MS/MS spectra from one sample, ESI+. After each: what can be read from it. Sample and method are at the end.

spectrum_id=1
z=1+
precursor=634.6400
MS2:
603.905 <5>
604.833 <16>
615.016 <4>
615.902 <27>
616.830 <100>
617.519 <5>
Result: Ion formula probably C42H82NO2+. What was isolated is the M+2 isotope of that ion. Elutes at 66.0 min.

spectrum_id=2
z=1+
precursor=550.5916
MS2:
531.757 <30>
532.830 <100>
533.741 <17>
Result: Ion formula probably C37H76NO+. Elutes at 66.0 min.

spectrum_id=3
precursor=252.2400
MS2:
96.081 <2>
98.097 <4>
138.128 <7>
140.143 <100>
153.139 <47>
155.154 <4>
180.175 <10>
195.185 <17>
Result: Likely formula C15H29N3 ([M+H]+, ion C15H30N3+). Elutes at 66.4 min.
Peaks:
  m/z 98.097 C6H12N+
  m/z 138.128 C9H16N+
  m/z 140.143 C9H18N+
  m/z 153.139 C9H17N2+ (C6H13N lost)
  m/z 155.154 C9H19N2+ (C6H11N lost)
  m/z 180.175 C12H22N+ (C3H8N2 lost)
  m/z 195.185 C12H23N2+ (C3H7N lost)

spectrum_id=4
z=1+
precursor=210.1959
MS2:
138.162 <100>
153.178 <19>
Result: Composition C12H24N3+; not identified further. A better scan would help confirm this. Much of the strong signal is not assigned to this ion. Elutes at 66.2 min.

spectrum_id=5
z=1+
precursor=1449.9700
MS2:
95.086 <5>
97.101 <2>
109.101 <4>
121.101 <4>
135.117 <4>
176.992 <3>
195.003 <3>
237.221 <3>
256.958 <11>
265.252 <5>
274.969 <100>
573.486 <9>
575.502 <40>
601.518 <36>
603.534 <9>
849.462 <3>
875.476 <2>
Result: Ion formula probably C79H144NaO17P2+. Elutes at 66.3 min.
Peaks:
  m/z 95.086 C7H11+
  m/z 121.101 C9H13+
  m/z 256.958 C3H8NaO8P2+
  m/z 265.252 C18H33O+
  m/z 274.969 C3H10NaO9P2+

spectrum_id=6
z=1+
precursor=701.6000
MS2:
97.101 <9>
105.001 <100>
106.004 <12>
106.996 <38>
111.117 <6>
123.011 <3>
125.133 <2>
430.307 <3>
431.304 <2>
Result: By mass alone: 111.117 C8H15+, 97.101 C7H13+. No confident formula. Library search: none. Elutes at 66.2 min.

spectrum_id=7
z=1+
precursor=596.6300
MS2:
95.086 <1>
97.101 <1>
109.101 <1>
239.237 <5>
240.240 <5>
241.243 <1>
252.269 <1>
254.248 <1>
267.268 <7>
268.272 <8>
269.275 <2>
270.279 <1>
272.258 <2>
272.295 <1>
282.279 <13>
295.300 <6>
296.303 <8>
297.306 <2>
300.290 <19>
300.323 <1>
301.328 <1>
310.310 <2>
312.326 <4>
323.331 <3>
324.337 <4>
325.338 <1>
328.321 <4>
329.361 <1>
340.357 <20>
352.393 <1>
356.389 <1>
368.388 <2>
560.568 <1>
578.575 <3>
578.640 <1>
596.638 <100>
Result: Likely inorganic or metal-containing ion. A better scan would help confirm this. Elutes at 65.7 min.

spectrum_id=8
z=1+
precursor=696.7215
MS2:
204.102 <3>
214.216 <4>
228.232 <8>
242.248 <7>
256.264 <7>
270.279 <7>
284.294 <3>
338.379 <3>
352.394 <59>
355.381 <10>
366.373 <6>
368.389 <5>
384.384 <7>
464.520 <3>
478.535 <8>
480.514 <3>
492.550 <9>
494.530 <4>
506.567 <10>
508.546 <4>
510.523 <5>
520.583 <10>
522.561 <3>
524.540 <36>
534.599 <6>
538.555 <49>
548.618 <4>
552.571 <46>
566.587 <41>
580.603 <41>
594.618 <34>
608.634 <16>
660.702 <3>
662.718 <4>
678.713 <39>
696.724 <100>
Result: Likely inorganic or metal-containing ion. Elutes at 66.3 min.

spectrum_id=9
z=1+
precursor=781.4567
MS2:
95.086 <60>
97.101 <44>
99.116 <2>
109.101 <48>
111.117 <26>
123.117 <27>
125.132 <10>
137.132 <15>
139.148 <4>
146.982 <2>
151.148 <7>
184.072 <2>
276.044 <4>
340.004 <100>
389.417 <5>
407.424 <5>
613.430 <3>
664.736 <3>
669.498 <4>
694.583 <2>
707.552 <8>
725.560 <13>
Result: By mass alone: 151.148 C11H19+, 137.132 C10H17+, 125.132 C9H17+, 123.117 C9H15+, 111.117 C8H15+, 109.101 C8H13+, 97.101 C7H13+, 95.086 C7H11+. No confident formula. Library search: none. Elutes at 66.2 min.

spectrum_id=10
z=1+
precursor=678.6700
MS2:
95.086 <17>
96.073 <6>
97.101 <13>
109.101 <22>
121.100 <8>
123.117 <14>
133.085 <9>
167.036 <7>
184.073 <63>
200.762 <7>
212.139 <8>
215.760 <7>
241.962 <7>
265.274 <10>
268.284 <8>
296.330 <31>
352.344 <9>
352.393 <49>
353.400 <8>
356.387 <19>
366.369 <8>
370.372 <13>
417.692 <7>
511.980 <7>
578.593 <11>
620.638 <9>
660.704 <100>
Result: By mass alone: 123.117 C9H15+, 109.101 C8H13+, 97.101 C7H13+, 95.086 C7H11+. No confident formula. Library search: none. Elutes at 65.9 min.

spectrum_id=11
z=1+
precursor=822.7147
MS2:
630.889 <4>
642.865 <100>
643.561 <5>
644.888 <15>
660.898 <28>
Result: Composition C50H96NO7+; not identified further. A better scan would help confirm this. Much of the strong signal is not assigned to this ion. Elutes at 65.7 min.

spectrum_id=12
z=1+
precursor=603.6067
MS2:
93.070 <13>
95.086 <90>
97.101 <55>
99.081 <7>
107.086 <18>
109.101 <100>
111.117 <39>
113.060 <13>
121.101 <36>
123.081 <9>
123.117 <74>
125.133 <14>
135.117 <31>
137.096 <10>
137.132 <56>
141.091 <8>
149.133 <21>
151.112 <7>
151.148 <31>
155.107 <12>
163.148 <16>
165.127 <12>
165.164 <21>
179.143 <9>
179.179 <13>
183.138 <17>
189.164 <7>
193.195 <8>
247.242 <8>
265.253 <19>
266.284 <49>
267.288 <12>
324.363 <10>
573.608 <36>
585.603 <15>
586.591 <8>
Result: Tentative formulas, best first: C41H79O2+ (86% of fragment height). Assuming C41H79O2+: peaks explained: 265.253 C18H33O+, 247.242 C18H31+, 193.195 C14H25+, 189.164 C14H21+, 183.138 C11H19O2+, 179.179 C13H23+, 179.143 C12H19O+, 165.164 C12H21+, 165.127 C11H17O+, 163.148 C12H19+, 155.107 C9H15O2+, 151.148 C11H19+, 151.112 C10H15O+, 149.133 C11H17+, 141.091 C8H13O2+, 137.132 C10H17+, 137.096 C9H13O+, 135.117 C10H15+, 125.133 C9H17+, 123.117 C9H15+, 123.081 C8H11O+, 121.101 C9H13+, 113.060 C6H9O2+, 111.117 C8H15+, 109.101 C8H13+, 107.086 C8H11+, 99.081 C6H11O+, 97.101 C7H13+, 95.086 C7H11+, 93.070 C7H9+. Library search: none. Elutes at 65.8 min.

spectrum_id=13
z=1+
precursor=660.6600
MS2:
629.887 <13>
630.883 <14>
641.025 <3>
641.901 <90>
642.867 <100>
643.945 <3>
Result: Likely inorganic or metal-containing ion. Elutes at 65.9 min.

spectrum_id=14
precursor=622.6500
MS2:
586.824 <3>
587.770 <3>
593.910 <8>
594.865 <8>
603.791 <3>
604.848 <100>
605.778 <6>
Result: Ion formula probably C41H84NO2+. A better scan would help confirm this. Elutes at 66.0 min.

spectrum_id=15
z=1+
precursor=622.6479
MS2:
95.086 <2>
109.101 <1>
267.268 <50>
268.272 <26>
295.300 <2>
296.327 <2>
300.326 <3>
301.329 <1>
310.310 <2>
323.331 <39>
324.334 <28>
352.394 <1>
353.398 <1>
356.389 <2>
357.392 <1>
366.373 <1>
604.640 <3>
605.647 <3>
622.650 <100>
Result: Ion formula probably C41H84NO2+. A better scan would help confirm this. Elutes at 66.0 min.
Peaks:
  m/z 267.268 C18H35O+
  m/z 300.326 C19H42NO+
  m/z 323.331 C22H43O+
  m/z 356.389 C23H50NO+
  m/z 604.640 C41H82NO+ (H2O lost)
  m/z 622.650 C41H84NO2+ (precursor)

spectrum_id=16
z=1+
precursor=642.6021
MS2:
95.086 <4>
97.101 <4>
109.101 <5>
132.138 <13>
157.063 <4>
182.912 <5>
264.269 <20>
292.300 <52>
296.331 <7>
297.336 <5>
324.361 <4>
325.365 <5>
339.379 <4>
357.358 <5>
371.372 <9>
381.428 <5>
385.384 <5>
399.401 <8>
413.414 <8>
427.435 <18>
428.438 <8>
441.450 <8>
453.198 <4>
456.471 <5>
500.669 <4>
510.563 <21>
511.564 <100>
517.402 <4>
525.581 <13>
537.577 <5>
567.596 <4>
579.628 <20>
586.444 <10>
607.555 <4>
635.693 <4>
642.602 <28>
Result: Ion formula probably C39H80NO5+. Elutes at 65.6 min.

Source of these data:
Organism or sample type: Homo sapiens
MS platform: LTQ Orbitrap Velos
Method: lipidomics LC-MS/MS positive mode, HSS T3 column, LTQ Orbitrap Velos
Material: primary human airway epithelial cells
Time: 24 h
Treatment: mock infection
Data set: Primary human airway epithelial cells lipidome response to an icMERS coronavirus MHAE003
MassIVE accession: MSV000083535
